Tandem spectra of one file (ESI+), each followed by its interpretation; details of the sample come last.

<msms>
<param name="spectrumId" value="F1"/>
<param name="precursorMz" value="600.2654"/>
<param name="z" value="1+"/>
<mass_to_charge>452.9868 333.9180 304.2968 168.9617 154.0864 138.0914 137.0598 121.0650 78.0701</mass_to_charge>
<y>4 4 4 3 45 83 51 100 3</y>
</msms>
Formula candidates: C28H42NO13+ (81% of fragment height). Top candidate: [M+NH4]+ of C28H38O13. If C28H42NO13+: main product ions: 154.0864 C8H12NO2+, 137.0598 C8H9O2+, 121.0650 C8H9O+. Retention time: 2.0 min.

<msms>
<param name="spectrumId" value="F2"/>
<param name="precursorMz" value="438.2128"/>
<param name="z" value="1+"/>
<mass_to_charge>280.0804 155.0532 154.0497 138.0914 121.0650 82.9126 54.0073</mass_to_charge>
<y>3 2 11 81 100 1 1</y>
<assignment>"" "" "C7H8NO3+" "C8H12NO+" "C8H9O+" "" ""</assignment>
</msms>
Best ion formula, uncertain: C22H32NO8+. Retention time: 2.0 min.

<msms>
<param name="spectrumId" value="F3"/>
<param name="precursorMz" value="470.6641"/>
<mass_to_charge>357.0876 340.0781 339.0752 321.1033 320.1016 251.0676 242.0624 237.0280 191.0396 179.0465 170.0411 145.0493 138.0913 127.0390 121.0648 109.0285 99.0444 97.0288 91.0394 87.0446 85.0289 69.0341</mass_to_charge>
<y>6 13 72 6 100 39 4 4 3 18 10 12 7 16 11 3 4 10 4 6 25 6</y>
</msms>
Low-mass fragments fit 138.0913 C8H12NO+, 127.0390 C6H7O3+, 121.0648 C8H9O+, 97.0288 C5H5O2+, 87.0446 C4H7O2+, 85.0289 C4H5O2+. Retention time: 2.0 min.

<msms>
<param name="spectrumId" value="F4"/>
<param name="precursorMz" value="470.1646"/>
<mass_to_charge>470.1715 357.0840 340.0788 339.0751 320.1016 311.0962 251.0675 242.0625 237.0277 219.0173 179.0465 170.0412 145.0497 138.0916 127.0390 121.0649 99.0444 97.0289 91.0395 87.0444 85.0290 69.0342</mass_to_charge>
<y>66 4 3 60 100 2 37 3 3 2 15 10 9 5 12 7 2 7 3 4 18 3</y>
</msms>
Low-mass fragments fit 145.0497 C6H9O4+, 138.0916 C8H12NO+, 127.0390 C6H7O3+, 121.0649 C8H9O+, 97.0289 C5H5O2+, 85.0290 C4H5O2+. Retention time: 2.0 min.

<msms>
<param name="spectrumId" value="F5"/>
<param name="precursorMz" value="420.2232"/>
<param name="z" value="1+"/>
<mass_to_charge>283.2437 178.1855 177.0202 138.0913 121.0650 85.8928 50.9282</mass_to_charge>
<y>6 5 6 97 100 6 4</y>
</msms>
Low-mass fragments fit 138.0913 C8H12NO+, 121.0650 C8H9O+. Formula candidates: C19H34NO9+ (63% of fragment height). Top candidate: [M+NH4]+ of C19H30O9. Retention time: 2.3 min.

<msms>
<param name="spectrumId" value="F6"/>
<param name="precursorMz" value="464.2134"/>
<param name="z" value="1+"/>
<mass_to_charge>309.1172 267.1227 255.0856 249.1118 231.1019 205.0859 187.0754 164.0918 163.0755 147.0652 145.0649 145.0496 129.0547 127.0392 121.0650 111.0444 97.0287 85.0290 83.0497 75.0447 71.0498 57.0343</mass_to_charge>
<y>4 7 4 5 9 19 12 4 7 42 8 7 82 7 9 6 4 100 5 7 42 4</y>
<assignment>"" "C14H19O5+ (loss of C6H15NO6)" "" "C14H17O4+" "C14H15O3+" "C12H13O3+" "C12H11O2+" "" "C10H11O2+" "C6H11O4+" "C10H9O+" "C6H9O4+" "C6H9O3+" "C6H7O3+" "C8H9O+" "C6H7O2+" "" "C4H5O2+" "C5H7O+" "C3H7O2+" "C4H7O+" ""</assignment>
</msms>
[M+NH4]+ of C20H30O11; a weak lead is CC1OC(OCC2OC(OCCc3ccc(O)cc3)C(O)C(O)C2O)C(O)C(O)C1O or something close to it. Retention time: 2.9 min.
Structure candidates for C20H30O11 [M+NH4]+, most likely first: crosatoside B, CC1OC(OC2C(OCCc3ccc(O)cc3)OC(CO)C(O)C2O)C(O)C(O)C1O, p=8%; CC1OC(OCC2OC(Oc3ccc(CCO)cc3)C(O)C(O)C2O)C(O)C(O)C1O, p=7%; CC1OC(OCC2OC(OCCc3ccc(O)cc3)C(O)C(O)C2O)C(O)C(O)C1O, p=5%; something else, p=80%

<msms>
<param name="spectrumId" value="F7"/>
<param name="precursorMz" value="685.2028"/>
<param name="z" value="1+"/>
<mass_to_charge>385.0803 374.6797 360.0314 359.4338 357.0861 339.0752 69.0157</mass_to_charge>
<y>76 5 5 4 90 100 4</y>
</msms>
Formula candidates: C33H39ClNaO12+ (83% of fragment height). Retention time: 3.3 min.

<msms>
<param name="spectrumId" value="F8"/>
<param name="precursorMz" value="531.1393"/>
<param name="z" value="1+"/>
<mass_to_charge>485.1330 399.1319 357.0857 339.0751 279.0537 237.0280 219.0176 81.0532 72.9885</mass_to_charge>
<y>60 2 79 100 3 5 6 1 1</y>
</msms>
Precursor loses CH2O2 to 485.1330. Retention time: 3.5 min.

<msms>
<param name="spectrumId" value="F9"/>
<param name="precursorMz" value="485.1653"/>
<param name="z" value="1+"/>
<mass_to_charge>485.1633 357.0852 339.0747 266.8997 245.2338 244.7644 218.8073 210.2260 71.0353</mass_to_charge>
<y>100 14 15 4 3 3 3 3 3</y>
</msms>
Best ion formula, uncertain: C20H30NaO12+. This ion alone may not settle the call. Retention time: 3.5 min.

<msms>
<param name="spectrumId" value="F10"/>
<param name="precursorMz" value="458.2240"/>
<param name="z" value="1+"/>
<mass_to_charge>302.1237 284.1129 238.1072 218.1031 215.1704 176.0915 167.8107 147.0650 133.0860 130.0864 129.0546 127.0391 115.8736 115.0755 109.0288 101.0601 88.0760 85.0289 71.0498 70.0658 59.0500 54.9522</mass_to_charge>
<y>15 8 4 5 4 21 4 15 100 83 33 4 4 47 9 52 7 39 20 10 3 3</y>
<assignment>"" "" "" "C9H16NO5+" "" "C7H14NO4+" "" "C6H11O4+" "C6H13O3+" "" "C6H9O3+" "" "" "C6H11O2+" "C6H5O2+" "C5H9O2+" "" "C4H5O2+" "C4H7O+" "" "" ""</assignment>
</msms>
Best ion formula, uncertain: C18H36NO12+. Retention time: 3.5 min.

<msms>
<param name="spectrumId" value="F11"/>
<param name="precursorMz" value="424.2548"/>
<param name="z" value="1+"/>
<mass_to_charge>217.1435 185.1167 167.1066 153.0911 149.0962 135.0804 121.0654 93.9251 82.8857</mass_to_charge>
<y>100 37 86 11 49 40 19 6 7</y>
<assignment>"C11H21O4+" "C10H17O3+" "C10H15O2+" "C9H13O2+" "C10H13O+" "C9H11O+" "C8H9O+" "" ""</assignment>
</msms>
Best ion formula, uncertain: C19H38NO9+. This ion alone may not settle the call. Retention time: 3.5 min.

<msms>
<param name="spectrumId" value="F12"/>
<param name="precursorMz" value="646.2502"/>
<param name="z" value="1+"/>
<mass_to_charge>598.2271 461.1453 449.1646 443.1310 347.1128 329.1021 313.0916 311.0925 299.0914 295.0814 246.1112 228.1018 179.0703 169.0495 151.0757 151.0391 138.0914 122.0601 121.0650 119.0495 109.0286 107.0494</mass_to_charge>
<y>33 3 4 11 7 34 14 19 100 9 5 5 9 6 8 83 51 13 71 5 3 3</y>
<assignment>"C31H36NO11+ (loss of CH4O2)" "" "C19H29O12+ (loss of C13H11NO)" "" "C18H19O7+" "C18H17O6+" "C14H17O8+" "C18H15O5+" "C17H15O5+" "C14H15O7+" "" "C14H14NO2+" "C10H11O3+" "C8H9O4+" "C9H11O2+" "C8H7O3+" "C8H12NO+" "C7H8NO+" "C8H9O+" "C8H7O+" "" ""</assignment>
</msms>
C32H40NO13+; most likely C32H39NO13 as [M+H]+. No structure assigned. Retention time: 3.7 min.

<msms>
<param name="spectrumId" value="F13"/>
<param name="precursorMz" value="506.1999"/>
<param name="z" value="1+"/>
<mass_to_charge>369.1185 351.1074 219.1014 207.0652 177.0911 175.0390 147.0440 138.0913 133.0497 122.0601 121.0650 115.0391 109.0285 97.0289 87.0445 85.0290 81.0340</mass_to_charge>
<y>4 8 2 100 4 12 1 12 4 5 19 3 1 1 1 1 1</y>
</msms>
Formula candidates: C23H33NNaO10+ (100% of fragment height); C29H32NO5S+ (93% of fragment height). Top candidate: [M+Na]+ of C23H33NO10. If C23H33NNaO10+: peaks explained: 369.1185 C17H21O9+, 351.1074 C17H19O8+, 207.0652 C11H11O4+, 177.0911 C11H13O2+, 175.0390 C10H7O3+, 138.0913 C8H12NO+, 133.0497 C5H9O4+, 122.0601 C7H8NO+, 121.0650 C8H9O+. Retention time: 3.8 min.

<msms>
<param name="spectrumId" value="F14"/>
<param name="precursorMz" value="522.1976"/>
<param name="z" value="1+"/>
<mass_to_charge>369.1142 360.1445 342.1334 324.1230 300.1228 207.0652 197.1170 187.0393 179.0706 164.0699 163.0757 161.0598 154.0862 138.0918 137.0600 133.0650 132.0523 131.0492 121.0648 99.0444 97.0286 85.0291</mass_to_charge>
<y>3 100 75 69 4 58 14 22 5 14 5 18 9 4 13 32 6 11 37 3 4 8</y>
<assignment>"" "C19H22NO6+ (loss of C6H10O5)" "C19H20NO5+ (loss of C6H12O6)" "C19H18NO4+ (loss of C6H14O7)" "C17H18NO4+" "C11H11O4+" "C11H17O3+" "C11H7O3+" "C10H11O3+" "C9H10NO2+" "C10H11O2+" "C10H9O2+" "C8H12NO2+" "C8H12NO+" "C8H9O2+" "C9H9O+" "" "C9H7O+" "C8H9O+" "" "" "C4H5O2+"</assignment>
</msms>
C25H32NO11+; most likely C25H31NO11 as [M+H]+. No structure assigned. Retention time: 3.9 min.

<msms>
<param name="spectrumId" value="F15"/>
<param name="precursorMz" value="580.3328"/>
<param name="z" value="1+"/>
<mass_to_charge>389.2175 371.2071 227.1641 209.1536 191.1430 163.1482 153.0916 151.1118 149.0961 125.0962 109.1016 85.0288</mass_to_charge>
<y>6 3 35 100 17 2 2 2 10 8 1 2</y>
<assignment>"C19H33O8+ (loss of C8H17NO4)" "" "C13H23O3+" "C13H21O2+" "C13H19O+" "" "" "" "C10H13O+" "C8H13O+" "" ""</assignment>
</msms>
Best ion formula, uncertain: C27H50NO12+. Retention time: 3.9 min.

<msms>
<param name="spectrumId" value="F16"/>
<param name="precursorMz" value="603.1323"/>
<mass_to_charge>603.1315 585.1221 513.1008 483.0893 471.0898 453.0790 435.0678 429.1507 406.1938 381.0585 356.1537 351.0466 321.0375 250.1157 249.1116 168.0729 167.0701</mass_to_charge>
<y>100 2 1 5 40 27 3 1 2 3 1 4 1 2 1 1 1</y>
<assignment>"C26H28NaO15+ precursor" "C26H26NaO14+ (loss of H2O)" "" "C22H20NaO11+ (loss of C4H8O4)" "C21H20NaO11+ (loss of C5H8O4)" "C21H18NaO10+ (loss of C5H10O5)" "C21H16NaO9+ (loss of C5H12O6)" "" "" "C18H14NaO8+" "" "C17H12NaO7+" "" "" "" "" ""</assignment>
</msms>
[M+Na]+ of C26H28O15; a weak lead is O=c1cc(-c2ccc(O)c(O)c2)oc2cc(O)c(C3OC(CO)C(O)C(O)C3OC3OCC(O)C(O)C3O)c(O)c12 or something close to it. Retention time: 4.0 min.

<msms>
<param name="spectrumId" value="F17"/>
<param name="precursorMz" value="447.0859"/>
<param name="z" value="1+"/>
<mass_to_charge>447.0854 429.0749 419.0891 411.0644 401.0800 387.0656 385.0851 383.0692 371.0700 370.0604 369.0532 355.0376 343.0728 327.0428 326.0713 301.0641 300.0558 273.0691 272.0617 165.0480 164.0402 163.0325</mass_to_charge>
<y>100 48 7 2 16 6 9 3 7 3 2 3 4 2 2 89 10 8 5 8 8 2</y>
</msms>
Precursor loses H2O to 429.0749, CH2O2 to 401.0800. Formula candidates: C20H19N2O8S+ (96% of fragment height). Top candidate: [M+H]+ of C20H18N2O8S. If C20H19N2O8S+: fragment formulas: 429.0749 C20H17N2O7S+, 401.0800 C19H17N2O6S+, 387.0656 C18H15N2O6S+, 385.0851 C19H17N2O5S+, 371.0700 C18H15N2O5S+, 301.0641 C15H13N2O3S+, 273.0691 C14H13N2O2S+, 165.0480 C8H9N2S+. Retention time: 4.4 min.

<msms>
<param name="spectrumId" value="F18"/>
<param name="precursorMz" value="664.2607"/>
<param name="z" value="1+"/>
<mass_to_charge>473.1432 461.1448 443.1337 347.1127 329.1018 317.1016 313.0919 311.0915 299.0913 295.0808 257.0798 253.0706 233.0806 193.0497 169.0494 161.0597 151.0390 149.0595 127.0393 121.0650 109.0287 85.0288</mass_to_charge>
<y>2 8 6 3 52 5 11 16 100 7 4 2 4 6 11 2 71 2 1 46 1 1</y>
<assignment>"" "C23H25O10+" "C23H23O9+" "" "C18H17O6+" "C17H17O6+" "C14H17O8+" "C18H15O5+" "C17H15O5+" "C14H15O7+" "" "" "" "C10H9O4+" "C8H9O4+" "" "C8H7O3+" "" "" "C8H9O+" "" ""</assignment>
</msms>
[M+NH4]+ of C32H38O14; a weak lead is CC=C1C(OC2OC(CO)C(O)C(O)C2O)OC=C(C(=O)OCCc2ccc(O)cc2)C1CC(=O)OCCc1ccc(O)c(O)c1 or something close to it. Retention time: 4.5 min.

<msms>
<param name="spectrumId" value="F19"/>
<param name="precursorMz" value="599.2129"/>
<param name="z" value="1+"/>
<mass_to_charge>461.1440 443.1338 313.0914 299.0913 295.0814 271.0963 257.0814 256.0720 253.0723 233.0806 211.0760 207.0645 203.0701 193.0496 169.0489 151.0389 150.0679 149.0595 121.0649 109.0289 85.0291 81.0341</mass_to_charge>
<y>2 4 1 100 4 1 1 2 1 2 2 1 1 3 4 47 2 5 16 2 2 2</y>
<assignment>"" "" "" "C17H15O5+" "C14H15O7+" "" "" "" "" "" "" "" "" "" "C8H9O4+" "C8H7O3+" "" "C9H9O2+" "C8H9O+" "" "" ""</assignment>
</msms>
Best ion formula, uncertain: C31H35O12+. Retention time: 4.5 min.

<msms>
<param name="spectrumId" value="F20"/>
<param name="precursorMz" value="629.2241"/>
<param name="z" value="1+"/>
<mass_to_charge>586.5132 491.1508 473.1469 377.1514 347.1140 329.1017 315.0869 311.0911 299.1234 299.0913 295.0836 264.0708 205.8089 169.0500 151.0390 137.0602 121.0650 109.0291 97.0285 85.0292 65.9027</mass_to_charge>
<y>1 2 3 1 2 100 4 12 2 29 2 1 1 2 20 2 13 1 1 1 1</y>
<assignment>"" "" "" "" "" "C18H17O6+" "C17H15O6+" "C18H15O5+" "" "C17H15O5+" "" "" "" "" "C8H7O3+" "" "C8H9O+" "" "" "" ""</assignment>
</msms>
Best ion formula, uncertain: C32H37O13+. Retention time: 4.5 min.

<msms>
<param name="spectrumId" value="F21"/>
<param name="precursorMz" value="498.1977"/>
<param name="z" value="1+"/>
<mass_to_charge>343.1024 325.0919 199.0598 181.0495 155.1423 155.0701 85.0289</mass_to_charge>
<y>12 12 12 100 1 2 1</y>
<assignment>"C15H19O9+ (loss of C8H13NO2)" "C15H17O8+ (loss of C8H15NO3)" "C9H11O5+" "C9H9O4+" "" "" ""</assignment>
</msms>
[M+NH4]+ of C23H28O11; a weak lead is COc1cc(C(=O)OCC2OC(OCCc3ccc(O)cc3)C(O)C(O)C2O)cc(OC)c1O or something close to it. Retention time: 4.6 min.
Structure candidates for C23H28O11 [M+NH4]+, most likely first: COc1cc(C(=O)OCC2OC(Oc3cc(C)c(O)cc3C)C(O)C(O)C2O)cc(OC)c1O, p=7%; COc1cc(C(=O)OCC2OC(OCCc3ccc(O)cc3)C(O)C(O)C2O)cc(OC)c1O, p=3%; something else, p=90%

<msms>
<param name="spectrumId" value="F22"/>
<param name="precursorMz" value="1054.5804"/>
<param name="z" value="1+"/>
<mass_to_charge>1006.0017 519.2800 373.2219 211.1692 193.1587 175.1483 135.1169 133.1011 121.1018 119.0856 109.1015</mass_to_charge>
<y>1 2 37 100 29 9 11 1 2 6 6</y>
<assignment>"" "" "C19H33O7+" "C13H23O2+" "C13H21O+" "C13H19+" "C10H15+" "" "" "C9H11+" "C8H13+"</assignment>
</msms>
C50H88NO22+; most likely C25H42O11 as [2M+NH4]+. No structure assigned. This ion alone may not settle the call. Retention time: 4.6 min.

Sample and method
Source given for the study: Viridiplantae
Acquired on: Orbitrap Fusion
Run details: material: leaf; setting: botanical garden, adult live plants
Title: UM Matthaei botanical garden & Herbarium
Tags: Plant peptides
